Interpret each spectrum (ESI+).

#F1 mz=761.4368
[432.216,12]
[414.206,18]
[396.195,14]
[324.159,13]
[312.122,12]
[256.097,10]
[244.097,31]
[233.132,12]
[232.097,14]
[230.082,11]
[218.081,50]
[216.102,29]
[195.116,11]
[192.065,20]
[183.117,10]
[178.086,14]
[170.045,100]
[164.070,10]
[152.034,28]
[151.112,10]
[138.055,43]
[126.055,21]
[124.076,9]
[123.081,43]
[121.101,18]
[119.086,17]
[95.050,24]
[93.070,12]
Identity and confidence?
Fragment formulas: 244.097 C14H14NO3+, 218.081 C12H12NO3+, 216.102 C13H14NO2+, 170.045 C7H8NO4+, 138.055 C7H8NO2+, 123.081 C8H11O+. The ion is C44H61N2O9+. Eluted at 5.6 min.
Chance of each structure for C44H62N2O10 [M+H-H2O]+: Factumycin, CC=CC=CC1OC(O)(C(CC)C(=O)NCC=CC=C(C)C(OC)C(C)C(O)C(O)C=CC=CC=CC=C(C)C(=O)c2c(O)ccn(C)c2=O)CC(O)C1(C)C: 0.30 | not listed: 0.70

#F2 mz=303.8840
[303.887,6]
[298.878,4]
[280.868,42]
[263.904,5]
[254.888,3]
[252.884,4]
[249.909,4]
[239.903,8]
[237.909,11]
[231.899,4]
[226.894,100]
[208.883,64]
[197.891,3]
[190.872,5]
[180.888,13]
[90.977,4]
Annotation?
Reads as inorganic or metal-containing ion. Eluted at 5.6 min.

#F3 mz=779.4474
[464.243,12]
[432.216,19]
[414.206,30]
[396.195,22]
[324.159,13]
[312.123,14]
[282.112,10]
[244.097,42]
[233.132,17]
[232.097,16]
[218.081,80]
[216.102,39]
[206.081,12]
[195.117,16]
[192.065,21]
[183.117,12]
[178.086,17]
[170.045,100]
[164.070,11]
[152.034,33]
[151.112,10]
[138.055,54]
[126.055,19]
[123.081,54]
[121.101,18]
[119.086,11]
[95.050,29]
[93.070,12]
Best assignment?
Main product ions: 218.081 C12H12NO3+, 170.045 C7H8NO4+, 138.055 C7H8NO2+, 123.081 C8H11O+. [M+H]+ of C44H62N2O10; probably Factumycin, CC=CC=CC1OC(O)(C(CC)C(=O)NCC=CC=C(C)C(OC)C(C)C(O)C(O)C=CC=CC=CC=C(C)C(=O)c2c(O)ccn(C)c2=O)CC(O)C1(C)C or a near isomer. Class: Organooxygen compounds. Eluted at 5.6 min.
Chance of each structure for C44H62N2O10 [M+H]+: Factumycin, CC=CC=CC1OC(O)(C(CC)C(=O)NCC=CC=C(C)C(OC)C(C)C(O)C(O)C=CC=CC=CC=C(C)C(=O)c2c(O)ccn(C)c2=O)CC(O)C1(C)C: 0.47 | not listed: 0.53

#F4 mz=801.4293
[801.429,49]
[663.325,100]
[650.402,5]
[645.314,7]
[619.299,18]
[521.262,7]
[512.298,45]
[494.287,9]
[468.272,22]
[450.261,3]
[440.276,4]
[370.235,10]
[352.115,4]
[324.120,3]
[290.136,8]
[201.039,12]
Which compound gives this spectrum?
Fragments: 663.325 C35H48N2NaO9+, 512.298 C28H43NNaO6+, 468.272 C26H39NNaO5+. [M+Na]+ of C44H62N2O10; probably Factumycin, CC=CC=CC1OC(O)(C(CC)C(=O)NCC=CC=C(C)C(OC)C(C)C(O)C(O)C=CC=CC=CC=C(C)C(=O)c2c(O)ccn(C)c2=O)CC(O)C1(C)C or a near isomer. Class: Organooxygen compounds. Eluted at 5.6 min.
Chance of each structure for C44H62N2O10 [M+Na]+: Factumycin, CC=CC=CC1OC(O)(C(CC)C(=O)NCC=CC=C(C)C(OC)C(C)C(O)C(O)C=CC=CC=CC=C(C)C(=O)c2c(O)ccn(C)c2=O)CC(O)C1(C)C: 0.26 | not listed: 0.74

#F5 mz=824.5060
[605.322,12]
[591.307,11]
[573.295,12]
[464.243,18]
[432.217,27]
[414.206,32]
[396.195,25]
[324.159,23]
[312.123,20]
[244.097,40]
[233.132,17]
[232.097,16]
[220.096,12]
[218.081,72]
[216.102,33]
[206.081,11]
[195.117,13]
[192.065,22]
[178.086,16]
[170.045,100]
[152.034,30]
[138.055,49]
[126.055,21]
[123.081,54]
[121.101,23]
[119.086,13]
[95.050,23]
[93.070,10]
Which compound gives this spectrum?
Low-mass fragments fit 126.055 C6H8NO2+, 123.081 C8H11O+, 121.101 C9H13+, 119.086 C9H11+, 95.050 C6H7O+, 93.070 C7H9+. No confident formula. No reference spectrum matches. Eluted at 5.6 min.

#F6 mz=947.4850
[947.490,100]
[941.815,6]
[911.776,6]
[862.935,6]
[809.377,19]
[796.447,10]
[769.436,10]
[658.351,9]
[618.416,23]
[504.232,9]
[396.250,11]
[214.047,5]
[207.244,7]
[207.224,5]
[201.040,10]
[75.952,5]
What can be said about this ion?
Ion formula probably C50H72N2NaO14+. A better scan would help confirm this. Eluted at 5.7 min.

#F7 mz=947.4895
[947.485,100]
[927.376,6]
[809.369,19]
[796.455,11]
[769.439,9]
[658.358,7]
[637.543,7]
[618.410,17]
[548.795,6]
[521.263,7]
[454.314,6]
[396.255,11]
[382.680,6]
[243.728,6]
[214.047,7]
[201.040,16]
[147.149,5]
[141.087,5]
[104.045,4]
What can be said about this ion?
Ion formula probably C50H72N2NaO14+. A better scan would help confirm this. Eluted at 5.7 min.

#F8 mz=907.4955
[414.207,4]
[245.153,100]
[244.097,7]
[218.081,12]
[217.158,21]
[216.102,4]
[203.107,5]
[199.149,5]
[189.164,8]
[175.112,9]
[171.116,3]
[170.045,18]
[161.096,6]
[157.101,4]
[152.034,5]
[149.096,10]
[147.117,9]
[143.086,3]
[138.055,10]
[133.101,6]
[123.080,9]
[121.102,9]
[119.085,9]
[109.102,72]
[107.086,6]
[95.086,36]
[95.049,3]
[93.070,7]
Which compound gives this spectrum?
Fragments: 245.153 C16H21O2+, 109.102 C8H13+. Ion formula probably C50H71N2O13+. Eluted at 5.7 min.

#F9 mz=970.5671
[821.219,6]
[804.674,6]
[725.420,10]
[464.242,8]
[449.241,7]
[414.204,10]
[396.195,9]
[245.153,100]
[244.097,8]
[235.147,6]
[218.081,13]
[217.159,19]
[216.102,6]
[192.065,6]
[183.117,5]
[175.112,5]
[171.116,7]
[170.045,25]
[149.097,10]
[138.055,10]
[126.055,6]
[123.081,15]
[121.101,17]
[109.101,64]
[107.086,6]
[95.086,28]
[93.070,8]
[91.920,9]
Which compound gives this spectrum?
Low-mass fragments fit 171.116 C13H15+, 149.097 C10H13O+, 123.081 C8H11O+, 121.101 C9H13+, 109.101 C8H13+, 107.086 C8H11+, 95.086 C7H11+, 93.070 C7H9+. No confident formula. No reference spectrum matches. Eluted at 5.7 min.

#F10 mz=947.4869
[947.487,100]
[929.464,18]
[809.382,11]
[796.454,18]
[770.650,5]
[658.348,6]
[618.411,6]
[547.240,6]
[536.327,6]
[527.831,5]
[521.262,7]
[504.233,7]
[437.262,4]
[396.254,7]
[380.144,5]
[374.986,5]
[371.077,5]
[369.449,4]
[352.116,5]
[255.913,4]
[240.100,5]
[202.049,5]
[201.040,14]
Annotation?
C50H72N2NaO14+; most likely C50H72N2O14 as [M+Na]+. No structure assigned. A better scan would help confirm this. Eluted at 5.7 min.

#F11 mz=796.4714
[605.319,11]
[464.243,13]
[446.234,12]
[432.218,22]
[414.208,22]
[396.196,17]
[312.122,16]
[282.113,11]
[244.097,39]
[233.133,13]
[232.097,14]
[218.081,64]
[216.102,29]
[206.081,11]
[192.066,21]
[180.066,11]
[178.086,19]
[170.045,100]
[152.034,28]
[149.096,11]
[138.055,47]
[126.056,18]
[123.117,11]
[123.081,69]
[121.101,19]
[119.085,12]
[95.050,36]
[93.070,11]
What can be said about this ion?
Low-mass fragments fit 138.055 C7H8NO2+, 126.056 C6H8NO2+, 123.117 C9H15+, 123.081 C8H11O+, 121.101 C9H13+, 119.085 C9H11+, 95.050 C6H7O+, 93.070 C7H9+. No confident formula. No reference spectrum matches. Eluted at 5.7 min.

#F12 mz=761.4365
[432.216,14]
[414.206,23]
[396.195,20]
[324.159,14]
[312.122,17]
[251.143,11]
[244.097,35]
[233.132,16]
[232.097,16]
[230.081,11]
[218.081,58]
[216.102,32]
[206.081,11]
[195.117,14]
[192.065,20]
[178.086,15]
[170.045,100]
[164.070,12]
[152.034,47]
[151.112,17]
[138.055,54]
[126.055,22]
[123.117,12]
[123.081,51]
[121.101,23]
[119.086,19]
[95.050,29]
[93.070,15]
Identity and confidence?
Fragments: 218.081 C12H12NO3+, 170.045 C7H8NO4+. The ion is C44H61N2O9+. Eluted at 5.7 min.
Chance of each structure for C44H62N2O10 [M+H-H2O]+: Factumycin, CC=CC=CC1OC(O)(C(CC)C(=O)NCC=CC=C(C)C(OC)C(C)C(O)C(O)C=CC=CC=CC=C(C)C(=O)c2c(O)ccn(C)c2=O)CC(O)C1(C)C: 0.30 | not listed: 0.70

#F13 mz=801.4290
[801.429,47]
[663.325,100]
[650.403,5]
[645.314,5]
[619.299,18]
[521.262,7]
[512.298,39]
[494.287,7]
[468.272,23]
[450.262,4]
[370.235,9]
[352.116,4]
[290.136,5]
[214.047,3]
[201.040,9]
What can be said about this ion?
Peaks explained: 663.325 C35H48N2NaO9+, 619.299 C33H44N2NaO8+, 512.298 C28H43NNaO6+, 468.272 C26H39NNaO5+, 370.235 C21H33NNaO3+, 201.040 C8H9O6+. [M+Na]+ of C44H62N2O10; probably Factumycin, CC=CC=CC1OC(O)(C(CC)C(=O)NCC=CC=C(C)C(OC)C(C)C(O)C(O)C=CC=CC=CC=C(C)C(=O)c2c(O)ccn(C)c2=O)CC(O)C1(C)C or a near isomer. Class: Organooxygen compounds. Eluted at 5.7 min.
Chance of each structure for C44H62N2O10 [M+Na]+: Factumycin, CC=CC=CC1OC(O)(C(CC)C(=O)NCC=CC=C(C)C(OC)C(C)C(O)C(O)C=CC=CC=CC=C(C)C(=O)c2c(O)ccn(C)c2=O)CC(O)C1(C)C: 0.26 | not listed: 0.74

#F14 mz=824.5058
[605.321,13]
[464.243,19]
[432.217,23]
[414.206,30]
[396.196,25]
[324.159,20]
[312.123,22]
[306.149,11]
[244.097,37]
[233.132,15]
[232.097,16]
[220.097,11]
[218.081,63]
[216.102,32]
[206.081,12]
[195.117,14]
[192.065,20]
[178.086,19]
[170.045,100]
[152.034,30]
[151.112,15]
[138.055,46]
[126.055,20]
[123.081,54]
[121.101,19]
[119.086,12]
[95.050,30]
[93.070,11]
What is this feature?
Low-mass fragments fit 126.055 C6H8NO2+, 123.081 C8H11O+, 121.101 C9H13+, 119.086 C9H11+, 95.050 C6H7O+, 93.070 C7H9+. No confident formula. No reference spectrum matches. Eluted at 5.7 min.

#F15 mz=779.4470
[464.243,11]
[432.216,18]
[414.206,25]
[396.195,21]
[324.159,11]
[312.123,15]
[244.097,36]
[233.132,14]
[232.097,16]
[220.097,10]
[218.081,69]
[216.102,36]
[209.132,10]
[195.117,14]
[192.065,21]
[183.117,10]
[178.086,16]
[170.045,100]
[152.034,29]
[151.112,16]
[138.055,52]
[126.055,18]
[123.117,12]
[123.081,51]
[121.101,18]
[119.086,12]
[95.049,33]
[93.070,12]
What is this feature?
Peaks explained: 218.081 C12H12NO3+, 170.045 C7H8NO4+, 138.055 C7H8NO2+, 123.081 C8H11O+. [M+H]+ of C44H62N2O10; probably Factumycin, CC=CC=CC1OC(O)(C(CC)C(=O)NCC=CC=C(C)C(OC)C(C)C(O)C(O)C=CC=CC=CC=C(C)C(=O)c2c(O)ccn(C)c2=O)CC(O)C1(C)C or a near isomer. Class: Organooxygen compounds. Eluted at 5.7 min.
Chance of each structure for C44H62N2O10 [M+H]+: Factumycin, CC=CC=CC1OC(O)(C(CC)C(=O)NCC=CC=C(C)C(OC)C(C)C(O)C(O)C=CC=CC=CC=C(C)C(=O)c2c(O)ccn(C)c2=O)CC(O)C1(C)C: 0.47 | not listed: 0.53

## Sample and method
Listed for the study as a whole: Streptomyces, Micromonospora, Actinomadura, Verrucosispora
Mass spectrometer: Q Exactive
Material: bacterial culture crude extract
Method: Q Exactive, C18, positive mode
Extract: ethyl acetate
Strain: PTE-080
Time: 7 days
Medium: medium A1
Study: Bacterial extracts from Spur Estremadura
